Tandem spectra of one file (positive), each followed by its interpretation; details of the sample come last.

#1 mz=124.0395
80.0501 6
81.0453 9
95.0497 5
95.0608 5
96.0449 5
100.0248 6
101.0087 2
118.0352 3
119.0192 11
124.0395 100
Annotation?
The ion is C6H6NO2+. A better scan would help confirm this. Observed at 18 s.

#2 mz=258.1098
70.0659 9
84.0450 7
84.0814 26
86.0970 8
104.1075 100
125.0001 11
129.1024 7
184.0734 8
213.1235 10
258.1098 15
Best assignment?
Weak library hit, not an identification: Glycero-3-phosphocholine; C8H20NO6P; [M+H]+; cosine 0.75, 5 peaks. Tentative formulas, best first: C8H21NO6P+ (score 0.62, explains 71%). Top candidate: [M+H]+ of C8H20NO6P. Under C8H21NO6P+: assigned ions: 184.0734 C5H15NO4P+, 125.0001 C2H6O4P+, 104.1075 C5H14NO+, 86.0970 C5H12N+, 84.0814 C5H10N+, 84.0450 C4H6NO+, 70.0659 C4H8N+. Observed at 19 s.

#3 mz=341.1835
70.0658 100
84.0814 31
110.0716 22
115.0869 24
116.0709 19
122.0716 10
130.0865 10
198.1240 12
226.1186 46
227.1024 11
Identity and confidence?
[M+H]+ of C15H24N4O5; a weak lead is Pro-Gln-Pro, NC(=O)CCC(NC(=O)C1CCCN1)C(=O)N1CCCC1C(=O)O or something close to it. Observed at 24 s.
Peak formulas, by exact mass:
- 70.0658 C4H8N+
- 84.0814 C5H10N+
- 110.0716 C5H8N3+
- 115.0869 C5H11N2O+
- 116.0709 C5H10NO2+
- 122.0716 C6H8N3+
- 130.0865 C6H12NO2+
- 198.1240 C9H16N3O2+
- 226.1186 C10H16N3O3+
- 227.1024 C10H15N2O4+
Possible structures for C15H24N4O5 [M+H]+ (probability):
- Pro-Gln-Pro, NC(=O)CCC(NC(=O)C1CCCN1)C(=O)N1CCCC1C(=O)O: 59%
- none of these: 41%

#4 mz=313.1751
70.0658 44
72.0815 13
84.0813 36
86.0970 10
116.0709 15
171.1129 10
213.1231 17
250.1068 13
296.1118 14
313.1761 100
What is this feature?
Tentative formulas, best first: C15H25N2O5+ (score 0.88, explains 82%). Top candidate: [M+H]+ of C15H24N2O5. Under C15H25N2O5+: main product ions: 250.1068 C13H16NO4+, 213.1231 C10H17N2O3+, 171.1129 C8H15N2O2+, 116.0709 C5H10NO2+, 86.0970 C5H12N+, 84.0813 C5H10N+, 72.0815 C4H10N+, 70.0658 C4H8N+. Observed at 25 s.

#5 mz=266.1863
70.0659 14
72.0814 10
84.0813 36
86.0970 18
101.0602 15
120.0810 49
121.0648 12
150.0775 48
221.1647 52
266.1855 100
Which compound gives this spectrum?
Mass differences fit CH3NO to 221.1647. Low-mass fragments fit 120.0810 C8H10N+, 101.0602 C5H9O2+, 86.0970 C5H12N+, 84.0813 C5H10N+, 72.0814 C4H10N+, 70.0659 C4H8N+. Observed at 28 s.

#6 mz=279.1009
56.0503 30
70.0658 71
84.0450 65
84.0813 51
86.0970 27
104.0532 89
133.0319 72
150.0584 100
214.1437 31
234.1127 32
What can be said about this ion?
Likely gamma-Glutamylmethionine, CSCCC(NC(=O)CCC(N)C(=O)O)C(=O)O or a close isomer (C10H18N2O5S, [M+H]+). Observed at 29 s.
Peak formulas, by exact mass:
- 56.0503 C3H6N+
- 70.0658 C4H8N+
- 84.0450 C4H6NO+
- 84.0813 C5H10N+
- 86.0970 C5H12N+
- 104.0532 C4H10NS+
- 133.0319 C5H9O2S+
- 150.0584 C5H12NO2S+
Possible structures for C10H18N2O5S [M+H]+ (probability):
- gamma-Glutamylmethionine, CSCCC(NC(=O)CCC(N)C(=O)O)C(=O)O: 26%
- none of these: 74%

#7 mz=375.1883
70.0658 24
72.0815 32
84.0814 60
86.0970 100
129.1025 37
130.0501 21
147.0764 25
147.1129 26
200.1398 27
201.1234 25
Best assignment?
Likely formula C15H26N4O7 ([M+H]+, ion C15H27N4O7+). Observed at 29 s.
Peak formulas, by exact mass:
- 70.0658 C4H8N+
- 72.0815 C4H10N+
- 84.0814 C5H10N+
- 86.0970 C5H12N+
- 129.1025 C6H13N2O+
- 130.0501 C5H8NO3+
- 147.0764 C5H11N2O3+
- 147.1129 C6H15N2O2+
- 200.1398 C9H18N3O2+
- 201.1234 C9H17N2O3+

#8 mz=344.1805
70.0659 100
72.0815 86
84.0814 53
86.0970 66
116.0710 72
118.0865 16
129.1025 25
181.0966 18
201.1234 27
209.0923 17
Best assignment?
[M+H]+ of C15H25N3O6; a weak lead is Glu-Val-Pro, CC(C)C(NC(=O)C(N)CCC(=O)O)C(=O)N1CCCC1C(=O)O or something close to it. Likely class: Carboxylic acids and derivatives. Observed at 30 s.
Peak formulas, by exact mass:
- 70.0659 C4H8N+
- 72.0815 C4H10N+
- 84.0814 C5H10N+
- 86.0970 C5H12N+
- 116.0710 C5H10NO2+
- 118.0865 C5H12NO2+
- 129.1025 C6H13N2O+
- 181.0966 C9H13N2O2+
- 201.1234 C9H17N2O3+
- 209.0923 C10H13N2O3+
Possible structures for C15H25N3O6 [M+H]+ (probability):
- Glu-Val-Pro, CC(C)C(NC(=O)C(N)CCC(=O)O)C(=O)N1CCCC1C(=O)O: 55%
- Val-Glu-Pro, CC(C)C(N)C(=O)NC(CCC(=O)O)C(=O)N1CCCC1C(=O)O: 4%
- Pro-Glu-Val, CC(C)C(NC(=O)C(CCC(=O)O)NC(=O)C1CCCN1)C(=O)O: 4%
- none of these: 37%

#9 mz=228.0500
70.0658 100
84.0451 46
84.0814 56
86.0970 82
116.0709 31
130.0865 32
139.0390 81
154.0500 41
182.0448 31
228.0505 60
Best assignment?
The ion is C9H10NO6+. Observed at 31 s.

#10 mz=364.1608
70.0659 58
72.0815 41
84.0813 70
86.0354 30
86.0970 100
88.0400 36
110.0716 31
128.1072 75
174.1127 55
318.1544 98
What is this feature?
Tentative formulas, best first: C15H26NO9+ (score 0.79, explains 83%). Top candidate: [M+H]+ of C15H25NO9. Under C15H26NO9+: peaks explained: 318.1544 C14H24NO7+, 174.1127 C8H16NO3+, 128.1072 C7H14NO+, 88.0400 C3H6NO2+, 86.0970 C5H12N+, 84.0813 C5H10N+, 72.0815 C4H10N+, 70.0659 C4H8N+. Observed at 32 s.

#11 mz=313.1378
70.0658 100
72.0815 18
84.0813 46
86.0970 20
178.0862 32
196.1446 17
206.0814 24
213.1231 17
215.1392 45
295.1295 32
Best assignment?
Tentative composition C14H21N2O6+. Observed at 33 s.
Peak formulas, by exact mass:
- 70.0658 C4H8N+
- 72.0815 C4H10N+
- 84.0813 C5H10N+
- 86.0970 C5H12N+
- 178.0862 C10H12NO2+
- 206.0814 C11H12NO3+
- 213.1231 C10H17N2O3+
- 215.1392 C10H19N2O3+ loss of C4H2O3
- 295.1295 C14H19N2O5+ loss of H2O

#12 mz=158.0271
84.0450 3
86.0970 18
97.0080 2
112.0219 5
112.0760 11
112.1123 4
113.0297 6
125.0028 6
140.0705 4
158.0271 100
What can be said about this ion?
Tentative composition C6H8NO2S+. Observed at 35 s.

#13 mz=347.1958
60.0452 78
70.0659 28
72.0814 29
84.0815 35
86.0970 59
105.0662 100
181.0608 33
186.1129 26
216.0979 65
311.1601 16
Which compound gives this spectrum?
Low-mass fragments fit 105.0662 C3H9N2O2+, 86.0970 C5H12N+, 84.0815 C5H10N+, 72.0814 C4H10N+, 70.0659 C4H8N+, 60.0452 C2H6NO+. Observed at 36 s.

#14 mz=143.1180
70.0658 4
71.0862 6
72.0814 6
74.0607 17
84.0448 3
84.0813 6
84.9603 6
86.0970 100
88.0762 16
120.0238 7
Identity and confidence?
Likely formula C7H14N2O ([M+H]+, ion C7H15N2O+). Likely class: Carboxylic acids and derivatives. Observed at 37 s.
Peak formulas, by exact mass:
- 70.0658 C4H8N+ loss of C3H7NO
- 71.0862 C5H11+ loss of C2H4N2O
- 72.0814 C4H10N+ loss of C3H5NO
- 74.0607 C3H8NO+ loss of C4H7N
- 84.0813 C5H10N+ loss of C2H5NO
- 86.0970 C5H12N+ loss of C2H3NO
- 88.0762 C4H10NO+ loss of C3H5N

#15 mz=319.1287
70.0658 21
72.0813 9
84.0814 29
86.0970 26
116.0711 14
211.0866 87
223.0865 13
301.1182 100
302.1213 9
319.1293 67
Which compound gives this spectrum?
Reads as metal adduct ion. Observed at 37 s.

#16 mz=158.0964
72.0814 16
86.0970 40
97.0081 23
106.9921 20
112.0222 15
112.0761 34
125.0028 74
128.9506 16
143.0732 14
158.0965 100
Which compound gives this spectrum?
Tentative composition C11H12N+. Another ion of the same compound would help confirm this. Observed at 39 s.

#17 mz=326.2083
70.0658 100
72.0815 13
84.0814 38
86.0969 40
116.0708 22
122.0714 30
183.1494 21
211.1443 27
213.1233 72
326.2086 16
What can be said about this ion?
[M+H]+ of C16H27N3O4; a weak lead is Ile-Pro-Pro, CCC(C)C(N)C(=O)N1CCCC1C(=O)N1CCCC1C(=O)O or something close to it. Likely class: Polypeptides. Observed at 41 s.
Peak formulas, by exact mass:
- 70.0658 C4H8N+
- 72.0815 C4H10N+
- 84.0814 C5H10N+
- 86.0969 C5H12N+
- 116.0708 C5H10NO2+
- 122.0714 C6H8N3+
- 183.1494 C10H19N2O+
- 211.1443 C11H19N2O2+
- 213.1233 C10H17N2O3+
- 326.2086 C16H28N3O4+ (precursor)
Possible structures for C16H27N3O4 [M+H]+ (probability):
- Ile-Pro-Pro, CCC(C)C(N)C(=O)N1CCCC1C(=O)N1CCCC1C(=O)O: 54%
- Leu-Pro-Pro, CC(C)CC(N)C(=O)N1CCCC1C(=O)N1CCCC1C(=O)O: 13%
- none of these: 33%

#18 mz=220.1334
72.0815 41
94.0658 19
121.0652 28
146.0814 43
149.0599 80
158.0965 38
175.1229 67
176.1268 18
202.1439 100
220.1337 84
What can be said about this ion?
Tentative composition C13H18NO2+. Observed at 43 s.
Peak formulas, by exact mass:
- 72.0815 C4H10N+
- 94.0658 C6H8N+
- 121.0652 C8H9O+ loss of C5H9NO
- 149.0599 C9H9O2+ loss of C4H9N
- 158.0965 C11H12N+ loss of C2H6O2
- 220.1337 C13H18NO2+ (precursor)

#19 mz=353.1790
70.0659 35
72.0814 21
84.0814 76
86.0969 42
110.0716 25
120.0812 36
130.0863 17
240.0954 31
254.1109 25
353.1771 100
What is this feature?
Low-mass fragments fit 130.0863 C6H12NO2+, 120.0812 C8H10N+, 110.0716 C5H8N3+, 86.0969 C5H12N+, 84.0814 C5H10N+, 72.0814 C4H10N+, 70.0659 C4H8N+. Observed at 44 s.

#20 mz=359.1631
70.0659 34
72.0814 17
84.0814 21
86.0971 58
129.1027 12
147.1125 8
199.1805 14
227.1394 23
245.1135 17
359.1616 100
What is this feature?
Tentative formulas, best first: C16H27N2O5S+ (score 0.50, explains 91%). Top candidate: [M+H]+ of C16H26N2O5S. Under C16H27N2O5S+: fragments: 245.1135 C10H17N2O5+, 227.1394 C11H19N2O3+, 199.1805 C11H23N2O+, 147.1125 C6H15N2O2+, 129.1027 C6H13N2O+, 86.0971 C5H12N+, 84.0814 C5H10N+, 72.0814 C4H10N+, 70.0659 C4H8N+. Observed at 48 s.

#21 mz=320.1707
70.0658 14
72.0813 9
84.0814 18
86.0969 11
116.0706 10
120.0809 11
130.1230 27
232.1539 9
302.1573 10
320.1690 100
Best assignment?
Tentative formulas, best first: C14H26NO7+ (score 0.85, explains 73%). Top candidate: [M+H]+ of C14H25NO7. Under C14H26NO7+: main product ions: 232.1539 C11H22NO4+, 130.1230 C7H16NO+, 120.0809 C8H10N+, 116.0706 C5H10NO2+, 86.0969 C5H12N+, 84.0814 C5H10N+, 72.0813 C4H10N+, 70.0658 C4H8N+. Observed at 49 s.

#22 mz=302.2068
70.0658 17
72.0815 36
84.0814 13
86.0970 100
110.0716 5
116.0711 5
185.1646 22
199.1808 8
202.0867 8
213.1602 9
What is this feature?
[M+H]+ of C14H27N3O4; a weak lead is Ile-Val-Ala, CCC(C)C(N)C(=O)NC(C(=O)NC(C)C(=O)O)C(C)C or something close to it. Observed at 50 s.
Peak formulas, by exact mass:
- 70.0658 C4H8N+
- 72.0815 C4H10N+
- 84.0814 C5H10N+
- 86.0970 C5H12N+
- 110.0716 C5H8N3+
- 116.0711 C5H10NO2+
- 185.1646 C10H21N2O+
- 199.1808 C11H23N2O+
- 213.1602 C11H21N2O2+ loss of C3H7NO2
Possible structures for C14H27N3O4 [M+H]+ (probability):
- Ile-Val-Ala, CCC(C)C(N)C(=O)NC(C(=O)NC(C)C(=O)O)C(C)C: 24%
- Val-Ile-Ala, CCC(C)C(NC(=O)C(N)C(C)C)C(=O)NC(C)C(=O)O: 4%
- Leu-Val-Ala, CC(C)CC(N)C(=O)NC(C(=O)NC(C)C(=O)O)C(C)C: 3%
- none of these: 69%

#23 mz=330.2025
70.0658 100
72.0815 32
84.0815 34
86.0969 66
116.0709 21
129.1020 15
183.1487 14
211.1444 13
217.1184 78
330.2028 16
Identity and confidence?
[M+H]+ of C15H27N3O5; a weak lead is Ile-Pro-Thr, CCC(C)C(N)C(=O)N1CCCC1C(=O)NC(C(=O)O)C(C)O or something close to it. Likely class: Carboxylic acids and derivatives. Observed at 50 s.
Peak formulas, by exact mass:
- 70.0658 C4H8N+
- 72.0815 C4H10N+
- 84.0815 C5H10N+
- 86.0969 C5H12N+
- 116.0709 C5H10NO2+
- 129.1020 C6H13N2O+
- 183.1487 C10H19N2O+
- 211.1444 C11H19N2O2+
- 217.1184 C9H17N2O4+
- 330.2028 C15H28N3O5+ (precursor)
Possible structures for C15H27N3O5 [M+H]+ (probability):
- Ile-Pro-Thr, CCC(C)C(N)C(=O)N1CCCC1C(=O)NC(C(=O)O)C(C)O: 58%
- Leu-Pro-Thr, CC(C)CC(N)C(=O)N1CCCC1C(=O)NC(C(=O)O)C(C)O: 12%
- none of these: 30%

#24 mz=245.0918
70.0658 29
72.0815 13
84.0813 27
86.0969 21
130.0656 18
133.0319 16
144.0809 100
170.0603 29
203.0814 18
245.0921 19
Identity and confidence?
Tentative formulas, best first: C13H13N2O3+ (score 0.70, explains 79%). Top candidate: [M+H]+ of C13H12N2O3. Under C13H13N2O3+: peaks explained: 203.0814 C11H11N2O2+, 170.0603 C11H8NO+, 144.0809 C10H10N+, 130.0656 C9H8N+, 70.0658 C4H8N+. Mass differences fit C2H2O to 203.0814, C2H5NO2 to 170.0603. Observed at 56 s.

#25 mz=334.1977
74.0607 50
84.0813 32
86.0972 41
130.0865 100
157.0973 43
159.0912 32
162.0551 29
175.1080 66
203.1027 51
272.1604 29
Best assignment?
[M+H]+ of C14H27N3O6; a weak lead is Thr-Thr-Leu, CC(C)CC(NC(=O)C(NC(=O)C(N)C(C)O)C(C)O)C(=O)O or something close to it. Observed at 57 s.
Peak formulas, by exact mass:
- 74.0607 C3H8NO+
- 84.0813 C5H10N+
- 86.0972 C5H12N+
- 130.0865 C6H12NO2+
- 157.0973 C7H13N2O2+
- 159.0912 C10H11N2+
- 162.0551 C9H8NO2+
- 175.1080 C7H15N2O3+
- 203.1027 C8H15N2O4+
- 272.1604 C12H22N3O4+ loss of C2H6O2
Possible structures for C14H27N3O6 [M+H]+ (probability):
- Thr-Thr-Leu, CC(C)CC(NC(=O)C(NC(=O)C(N)C(C)O)C(C)O)C(=O)O: 15%
- Thr-Thr-Ile, CCC(C)C(NC(=O)C(NC(=O)C(N)C(C)O)C(C)O)C(=O)O: 11%
- none of these: 74%

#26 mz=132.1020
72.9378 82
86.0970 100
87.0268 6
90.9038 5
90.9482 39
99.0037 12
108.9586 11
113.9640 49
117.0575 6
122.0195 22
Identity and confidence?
Likely formula C6H13NO2 ([M+H]+, ion C6H14NO2+). Much of the strong signal is not assigned to this ion. Observed at 58 s.

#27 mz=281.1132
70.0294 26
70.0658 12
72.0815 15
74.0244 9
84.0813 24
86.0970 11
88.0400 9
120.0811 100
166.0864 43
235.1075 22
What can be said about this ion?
Likely Asp-Phe, NC(CC(=O)O)C(=O)NC(Cc1ccccc1)C(=O)O or a close isomer (C13H16N2O5, [M+H]+). Observed at 59 s.
Peak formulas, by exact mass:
- 70.0294 C3H4NO+
- 70.0658 C4H8N+
- 72.0815 C4H10N+
- 74.0244 C2H4NO2+
- 84.0813 C5H10N+
- 86.0970 C5H12N+
- 88.0400 C3H6NO2+
- 120.0811 C8H10N+
- 166.0864 C9H12NO2+
- 235.1075 C12H15N2O3+ loss of CH2O2
Possible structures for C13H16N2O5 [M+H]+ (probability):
- Asp-Phe, NC(CC(=O)O)C(=O)NC(Cc1ccccc1)C(=O)O: 47%
- beta-aspartyl-phenylalanine, NC(CC(=O)NC(Cc1ccccc1)C(=O)O)C(=O)O: 8%
- none of these: 45%

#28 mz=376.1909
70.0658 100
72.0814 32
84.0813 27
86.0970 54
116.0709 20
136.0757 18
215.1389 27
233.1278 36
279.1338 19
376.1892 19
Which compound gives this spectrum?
Tentative composition C16H30N3O5S+. The call may need more than this one scan. Observed at 61 s.
Peak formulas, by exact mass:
- 70.0658 C4H8N+
- 72.0814 C4H10N+
- 84.0813 C5H10N+
- 86.0970 C5H12N+
- 116.0709 C5H10NO2+
- 136.0757 C8H10NO+
- 215.1389 C10H19N2O3+
- 233.1278 C13H17N2O2+
- 279.1338 C14H19N2O4+ loss of C2H11NOS
- 376.1892 C16H30N3O5S+ (precursor)

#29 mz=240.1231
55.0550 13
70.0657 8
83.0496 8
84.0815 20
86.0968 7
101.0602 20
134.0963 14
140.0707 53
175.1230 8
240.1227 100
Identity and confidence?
Likely formula C12H17NO4 ([M+H]+, ion C12H18NO4+). A better scan would help confirm this. Observed at 63 s.
Peak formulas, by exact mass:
- 55.0550 C4H7+
- 70.0657 C4H8N+
- 83.0496 C5H7O+
- 84.0815 C5H10N+
- 86.0968 C5H12N+
- 101.0602 C5H9O2+
- 134.0963 C9H12N+
- 140.0707 C7H10NO2+
- 240.1227 C12H18NO4+ (precursor)

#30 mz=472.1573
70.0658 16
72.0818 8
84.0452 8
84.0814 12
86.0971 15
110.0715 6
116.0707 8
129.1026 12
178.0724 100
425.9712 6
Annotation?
[M+H]+ of C20H21N7O7; best candidate, uncertain: 10-Formyldihydrofolate, Nc1nc2c(c(=O)[nH]1)N=C(CN(C=O)c1ccc(C(=O)NC(CCC(=O)O)C(=O)O)cc1)CN2. Likely class: Carboxylic acids and derivatives. Observed at 63 s.
Peak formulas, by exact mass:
- 70.0658 C4H8N+
- 72.0818 C4H10N+
- 84.0452 C4H6NO+
- 84.0814 C5H10N+
- 86.0971 C5H12N+
- 110.0715 C5H8N3+
- 116.0707 C5H10NO2+
- 129.1026 C6H13N2O+
- 178.0724 C7H8N5O+
Possible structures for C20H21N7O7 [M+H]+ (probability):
- 10-Formyldihydrofolate, Nc1nc2c(c(=O)[nH]1)N=C(CN(C=O)c1ccc(C(=O)NC(CCC(=O)O)C(=O)O)cc1)CN2: 67%
- Nc1nc2c(c(=O)[nH]1)N=C(CNc1ccc(C(=O)NC(CCC(=O)OC=O)C(=O)O)cc1)CN2: 7%
- Nc1nc2c(c(=O)[nH]1)N(C=O)C(CNc1ccc(C(=O)NC(CCC(=O)O)C(=O)O)cc1)C=N2: 5%
- Nc1nc2c(c(=O)[nH]1)N=C(CNc1ccc(C(=O)N(C=O)C(CCC(=O)O)C(=O)O)cc1)CN2: 4%
- none of these: 17%

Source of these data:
Species: Rattus norvegicus
Acquired on: Q Exactive
Study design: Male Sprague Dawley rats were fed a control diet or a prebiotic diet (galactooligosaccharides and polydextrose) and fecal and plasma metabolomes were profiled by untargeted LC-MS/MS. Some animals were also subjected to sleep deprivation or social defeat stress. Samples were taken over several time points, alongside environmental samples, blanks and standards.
Latitude and longitude as deposited: 42.06 N, 87.67 W
Material: feces
Extract: methanol-water methanol-water (1:1)
Treatment: prebiotic diet (GOS and polydextrose)
Time: time point 1
Strain: Sprague Dawley
Method: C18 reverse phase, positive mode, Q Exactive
Study: ONR Primary - Stool and Plasma
